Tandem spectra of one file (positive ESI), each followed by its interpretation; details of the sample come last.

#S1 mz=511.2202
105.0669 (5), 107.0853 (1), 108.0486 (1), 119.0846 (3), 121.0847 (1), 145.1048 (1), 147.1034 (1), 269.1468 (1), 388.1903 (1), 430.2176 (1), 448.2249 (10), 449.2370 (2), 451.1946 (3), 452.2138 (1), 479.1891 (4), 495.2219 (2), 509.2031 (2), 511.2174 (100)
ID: Precursor loses CH4O to 479.1891, C2H4O2 to 451.1946. Fragments with one fitting formula: 121.0847 C5H13O3+. tR 1148 s.

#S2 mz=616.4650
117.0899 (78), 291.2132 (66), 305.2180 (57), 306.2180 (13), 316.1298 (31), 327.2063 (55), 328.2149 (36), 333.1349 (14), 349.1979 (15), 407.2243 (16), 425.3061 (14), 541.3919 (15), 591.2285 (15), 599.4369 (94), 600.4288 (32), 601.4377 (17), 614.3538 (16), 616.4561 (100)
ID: Precursor loses NH3 to 599.4369. Tentative formulas, best first: C36H62N3O5+, score 0.31; C34H67NO6P+, score 0.10. tR 1127 s.

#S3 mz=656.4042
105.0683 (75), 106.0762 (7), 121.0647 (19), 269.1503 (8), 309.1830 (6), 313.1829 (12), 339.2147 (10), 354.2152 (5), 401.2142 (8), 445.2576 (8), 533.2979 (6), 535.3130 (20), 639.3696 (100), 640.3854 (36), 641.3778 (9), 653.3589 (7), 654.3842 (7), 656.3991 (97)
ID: Precursor loses NH3 to 639.3696. Tentative formulas, best first: C34H58NO11+, score 0.17. tR 1179 s.

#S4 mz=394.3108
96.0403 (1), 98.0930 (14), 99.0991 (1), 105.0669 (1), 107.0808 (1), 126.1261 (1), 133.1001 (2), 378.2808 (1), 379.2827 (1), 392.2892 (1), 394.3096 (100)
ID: Composition C27H40NO+; not identified further. tR 904 s.

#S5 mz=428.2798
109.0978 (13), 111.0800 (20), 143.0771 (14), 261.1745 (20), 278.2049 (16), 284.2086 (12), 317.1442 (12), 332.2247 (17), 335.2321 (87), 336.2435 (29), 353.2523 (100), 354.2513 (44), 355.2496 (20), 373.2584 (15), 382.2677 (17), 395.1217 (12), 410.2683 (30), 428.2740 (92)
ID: Best ion formula, uncertain: C26H38NO4+. (p = 0.61). tR 904 s.
Assigned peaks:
428.2740: C26H38NO4+ precursor
410.2683: C26H36NO3+ (loss of H2O)
382.2677: C25H36NO2+ (loss of CH2O2)
335.2321: C24H31O+ (loss of C2H7NO3)
111.0800: C7H11O+

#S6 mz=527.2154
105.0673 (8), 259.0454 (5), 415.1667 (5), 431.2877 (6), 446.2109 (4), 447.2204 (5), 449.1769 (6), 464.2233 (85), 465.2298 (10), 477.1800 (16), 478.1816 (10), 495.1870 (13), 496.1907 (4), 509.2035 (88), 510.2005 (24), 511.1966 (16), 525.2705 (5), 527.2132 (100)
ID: Precursor loses H2O to 509.2035, CH4O to 495.1870. Tentative formulas, best first: C29H32N2NaO6+, score 0.33; C31H31N2O6+, score 0.32. tR 1000 s.

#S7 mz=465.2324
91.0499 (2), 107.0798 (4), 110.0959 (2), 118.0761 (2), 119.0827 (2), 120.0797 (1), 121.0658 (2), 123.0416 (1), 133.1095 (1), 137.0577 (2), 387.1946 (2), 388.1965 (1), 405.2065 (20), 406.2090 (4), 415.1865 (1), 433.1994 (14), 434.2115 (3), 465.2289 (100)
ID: Precursor loses C2H4O2 to 405.2065. Tentative formulas, best first: C26H33N4O2S+, score 0.09. tR 1120 s.

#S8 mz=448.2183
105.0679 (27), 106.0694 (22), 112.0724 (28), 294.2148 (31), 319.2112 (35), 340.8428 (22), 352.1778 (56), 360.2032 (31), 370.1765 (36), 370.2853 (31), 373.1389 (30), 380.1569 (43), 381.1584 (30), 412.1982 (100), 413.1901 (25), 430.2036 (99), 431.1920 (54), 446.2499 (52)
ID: Precursor loses NH3 to 431.1920, H2O to 430.2036, 2 H2O to 412.1982, C5H8 to 380.1569. tR 1091 s.

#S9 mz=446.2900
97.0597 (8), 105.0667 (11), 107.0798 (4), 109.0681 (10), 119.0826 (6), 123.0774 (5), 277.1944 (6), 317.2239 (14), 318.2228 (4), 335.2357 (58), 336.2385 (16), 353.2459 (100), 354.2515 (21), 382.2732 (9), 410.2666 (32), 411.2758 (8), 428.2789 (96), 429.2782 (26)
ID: Likely formula C26H39NO5 ([M+H]+, ion C26H40NO5+). Class: Steroids and steroid derivatives. (p = 0.74). tR 902 s.
Assigned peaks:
428.2789: C26H38NO4+ (loss of H2O)
410.2666: C26H36NO3+ (loss of 2 H2O)
382.2732: C25H36NO2+ (loss of CH2O2 + H2O)
353.2459: C24H33O2+ (loss of C2H7NO3)
335.2357: C24H31O+
317.2239: C24H29+

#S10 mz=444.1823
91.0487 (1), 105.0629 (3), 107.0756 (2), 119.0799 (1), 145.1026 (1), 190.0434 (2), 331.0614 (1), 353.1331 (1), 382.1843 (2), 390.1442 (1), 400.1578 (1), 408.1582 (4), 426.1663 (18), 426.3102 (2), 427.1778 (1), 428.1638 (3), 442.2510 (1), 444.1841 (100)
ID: Precursor loses H2O to 426.1663, 2 H2O to 408.1582. tR 978 s.

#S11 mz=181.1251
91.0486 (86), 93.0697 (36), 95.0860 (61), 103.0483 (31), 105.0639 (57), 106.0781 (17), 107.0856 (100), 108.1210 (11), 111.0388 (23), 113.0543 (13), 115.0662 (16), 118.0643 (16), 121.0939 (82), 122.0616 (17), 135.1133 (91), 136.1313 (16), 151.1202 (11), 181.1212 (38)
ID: Unknown. tR 944 s.

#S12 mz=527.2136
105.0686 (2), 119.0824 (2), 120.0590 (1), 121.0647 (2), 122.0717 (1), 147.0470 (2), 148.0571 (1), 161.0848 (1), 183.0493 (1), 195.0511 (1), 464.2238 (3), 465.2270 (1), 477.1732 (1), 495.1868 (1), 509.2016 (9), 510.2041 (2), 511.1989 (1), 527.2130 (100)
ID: Precursor loses H2O to 509.2016, CH4O to 495.1868. tR 1005 s.

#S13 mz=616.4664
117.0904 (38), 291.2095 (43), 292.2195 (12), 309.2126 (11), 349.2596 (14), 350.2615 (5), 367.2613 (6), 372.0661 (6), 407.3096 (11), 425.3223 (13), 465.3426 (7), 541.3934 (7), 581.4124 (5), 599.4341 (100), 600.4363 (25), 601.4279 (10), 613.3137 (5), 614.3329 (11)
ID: Precursor loses NH3 to 599.4341. Tentative formulas, best first: C34H67NO6P+, score 0.17. tR 1134 s.

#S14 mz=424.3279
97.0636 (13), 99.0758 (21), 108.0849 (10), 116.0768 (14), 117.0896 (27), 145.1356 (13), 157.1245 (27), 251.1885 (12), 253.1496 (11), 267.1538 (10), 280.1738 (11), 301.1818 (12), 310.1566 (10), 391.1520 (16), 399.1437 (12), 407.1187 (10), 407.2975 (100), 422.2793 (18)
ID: Precursor loses NH3 to 407.2975. tR 1160 s.

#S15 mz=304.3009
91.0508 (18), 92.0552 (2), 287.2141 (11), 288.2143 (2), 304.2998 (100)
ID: Composition C21H38N+; not identified further. This scan alone may not settle the call. tR 1125 s.

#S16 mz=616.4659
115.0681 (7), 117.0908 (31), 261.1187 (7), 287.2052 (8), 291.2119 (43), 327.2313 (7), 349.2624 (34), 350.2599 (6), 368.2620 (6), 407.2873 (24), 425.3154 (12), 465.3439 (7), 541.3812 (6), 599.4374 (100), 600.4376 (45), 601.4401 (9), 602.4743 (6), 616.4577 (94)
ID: Precursor loses NH3 to 599.4374. Tentative formulas, best first: C36H62N3O5+, score 0.54; C34H67NO6P+, score 0.27. Top candidate: [M+NH4]+ of C36H58N2O5. Under C36H62N3O5+: fragment formulas: 600.4376 C35H58N3O5+, 599.4374 C36H59N2O5+, 541.3812 C34H53O5+, 425.3154 C27H41N2O2+, 407.2873 C23H39N2O4+, 327.2313 C22H31O2+, 117.0908 C6H13O2+. tR 1133 s.

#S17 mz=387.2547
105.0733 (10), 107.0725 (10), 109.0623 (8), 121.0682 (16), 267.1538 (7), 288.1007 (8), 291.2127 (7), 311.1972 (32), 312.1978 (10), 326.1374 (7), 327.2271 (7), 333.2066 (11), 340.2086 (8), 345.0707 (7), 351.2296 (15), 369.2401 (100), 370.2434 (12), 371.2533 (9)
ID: Precursor loses H2O to 369.2401, 2 H2O to 351.2296. tR 1032 s.

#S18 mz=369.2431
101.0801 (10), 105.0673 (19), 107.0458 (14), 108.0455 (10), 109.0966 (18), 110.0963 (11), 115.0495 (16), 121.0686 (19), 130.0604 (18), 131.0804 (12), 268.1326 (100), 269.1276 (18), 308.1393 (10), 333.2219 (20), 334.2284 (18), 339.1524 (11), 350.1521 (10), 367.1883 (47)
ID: Precursor loses 2 H2O to 333.2219. Fragments with one fitting formula: 101.0801 C3H9N4+. tR 1016 s.

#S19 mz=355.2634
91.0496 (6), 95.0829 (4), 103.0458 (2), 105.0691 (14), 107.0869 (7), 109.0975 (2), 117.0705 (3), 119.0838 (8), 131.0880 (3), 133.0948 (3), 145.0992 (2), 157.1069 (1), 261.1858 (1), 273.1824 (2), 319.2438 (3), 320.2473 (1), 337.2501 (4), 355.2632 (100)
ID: Best ion formula, uncertain: C24H35O2+. (p = 0.61). tR 992 s.
Assigned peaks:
355.2632: C24H35O2+ precursor
337.2501: C24H33O+ (loss of H2O)
319.2438: C24H31+ (loss of 2 H2O)
273.1824: C18H25O2+ (loss of C6H10)
261.1858: C17H25O2+ (loss of C7H10)
145.0992: C11H13+
119.0838: C9H11+
117.0705: C9H9+
107.0869: C8H11+
105.0691: C8H9+

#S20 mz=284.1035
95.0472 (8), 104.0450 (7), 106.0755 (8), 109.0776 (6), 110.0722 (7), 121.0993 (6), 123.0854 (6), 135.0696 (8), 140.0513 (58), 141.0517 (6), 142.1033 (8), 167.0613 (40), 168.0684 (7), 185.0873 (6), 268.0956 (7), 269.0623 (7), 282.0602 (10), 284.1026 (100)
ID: Composition C15H14N3O3+; not identified further. This scan alone may not settle the call. tR 920 s.

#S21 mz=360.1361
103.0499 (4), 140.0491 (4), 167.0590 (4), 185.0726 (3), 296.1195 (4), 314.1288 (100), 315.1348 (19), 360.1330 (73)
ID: [M+H]+ of C21H17N3O3; best candidate, uncertain: O=C(NC(Cc1ccccc1)C(=O)O)c1nccc2c1[nH]c1ccccc12. (p = 0.65). tR 1173 s.
Candidates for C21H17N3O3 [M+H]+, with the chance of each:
O=C(NC(Cc1ccccc1)C(=O)O)c1nccc2c1[nH]c1ccccc12 (0.65)
O=C(NC(Cc1ccccc1)C(=O)O)c1cc2c(cn1)[nH]c1ccccc12 (0.04)
something else (0.31)
Assigned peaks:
360.1330: C21H18N3O3+ precursor
314.1288: C20H16N3O+ (loss of CH2O2)
140.0491: C10H6N+

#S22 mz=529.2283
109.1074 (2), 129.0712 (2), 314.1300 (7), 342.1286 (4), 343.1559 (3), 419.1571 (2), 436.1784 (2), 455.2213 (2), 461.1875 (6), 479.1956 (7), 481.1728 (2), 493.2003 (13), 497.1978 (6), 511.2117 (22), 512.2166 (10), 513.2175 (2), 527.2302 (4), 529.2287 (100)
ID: Precursor loses H2O to 511.2117, CH4O to 497.1978, 2 H2O to 493.2003, C2H2O3 to 455.2213. tR 921 s.

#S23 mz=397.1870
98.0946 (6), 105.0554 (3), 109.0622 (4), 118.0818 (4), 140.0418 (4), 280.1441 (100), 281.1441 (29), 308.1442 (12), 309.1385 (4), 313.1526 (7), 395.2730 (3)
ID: [M+H]+ of C21H24N4O4; a weak lead is CC(C)CC(NC(=O)c1cc2c(cn1)[nH]c1ccccc12)C(=O)NC(C)C(=O)O or something close to it. Class: Carboxylic acids and derivatives. (p = 0.51). tR 1083 s.
Candidates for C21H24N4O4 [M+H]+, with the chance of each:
CC(C)CC(NC(=O)c1cc2c(cn1)[nH]c1ccccc12)C(=O)NC(C)C(=O)O (0.18)
CCC(C)C(NC(=O)c1cc2c(cn1)[nH]c1ccccc12)C(=O)NC(C)C(=O)O (0.11)
something else (0.71)
Assigned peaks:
313.1526: C18H21N2O3+ (loss of C3H4N2O)
280.1441: C17H18N3O+
98.0946: C6H12N+

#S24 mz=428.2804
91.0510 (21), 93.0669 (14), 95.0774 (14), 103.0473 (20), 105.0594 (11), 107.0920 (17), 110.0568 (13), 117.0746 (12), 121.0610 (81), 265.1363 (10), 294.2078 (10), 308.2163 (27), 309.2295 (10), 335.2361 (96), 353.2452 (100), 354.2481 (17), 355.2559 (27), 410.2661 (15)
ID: Precursor loses H2O to 410.2661, C2H5NO2 to 353.2452. tR 1052 s.

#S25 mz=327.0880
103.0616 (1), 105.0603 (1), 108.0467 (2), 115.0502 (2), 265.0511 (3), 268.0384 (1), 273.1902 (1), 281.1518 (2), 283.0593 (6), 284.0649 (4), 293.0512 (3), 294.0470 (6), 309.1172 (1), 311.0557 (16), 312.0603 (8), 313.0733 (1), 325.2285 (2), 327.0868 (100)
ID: Best ion formula, uncertain: C18H15O6+. (p = 0.59). tR 1090 s.
Assigned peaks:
327.0868: C18H15O6+ precursor
311.0557: C17H11O6+ (loss of CH4)
283.0593: C16H11O5+ (loss of C2H4O)
265.0511: C16H9O4+ (loss of C2H6O2)

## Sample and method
Sample origin: Bacteria (unidentified marine isolate)
MS platform: micrOTOF-Q II
Sample metadata: extract: ethyl acetate; method: C18 reverse phase, ESI positive, micrOTOF-Q II; material: bacterial culture extract; insecticidal activity class: C; medium: A1 liquid medium
Dataset: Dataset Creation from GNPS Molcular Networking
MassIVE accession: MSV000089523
